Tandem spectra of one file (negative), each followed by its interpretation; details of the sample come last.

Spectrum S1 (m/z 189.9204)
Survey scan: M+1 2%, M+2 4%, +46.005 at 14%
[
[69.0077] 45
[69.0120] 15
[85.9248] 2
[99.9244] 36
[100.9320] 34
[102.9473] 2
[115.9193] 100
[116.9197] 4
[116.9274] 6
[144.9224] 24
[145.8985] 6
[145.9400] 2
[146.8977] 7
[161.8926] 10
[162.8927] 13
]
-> Likely inorganic or metal-containing ion. Confidence 0.80. Elutes at 9.6 min. Energy setting: 21.5.

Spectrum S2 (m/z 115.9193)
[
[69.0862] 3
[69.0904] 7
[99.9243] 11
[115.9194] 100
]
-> Likely inorganic or metal-containing ion. A better scan would help confirm this. Confidence 0.78. Elutes at 9.6 min. Energy setting: 21.5.

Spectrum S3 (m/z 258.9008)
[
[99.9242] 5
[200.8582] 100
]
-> Likely inorganic or metal-containing ion. A better scan would help confirm this. Confidence 0.78. Elutes at 9.6 min. Energy setting: 21.5.

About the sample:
Source: Solanum lycopersicum
Mass spectrometer: Thermo Q Exactive Plus Orbitrap
Preparation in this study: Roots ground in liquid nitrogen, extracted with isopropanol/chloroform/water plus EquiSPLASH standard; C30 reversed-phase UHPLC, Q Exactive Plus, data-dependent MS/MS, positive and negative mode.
Sample metadata: method: C30 reversed phase, negative mode; material: roots; strain: Moneymaker; extract: isopropanol/chloroform/methanol lipid extraction; treatment: hypoxia (48 h waterlogging)
Data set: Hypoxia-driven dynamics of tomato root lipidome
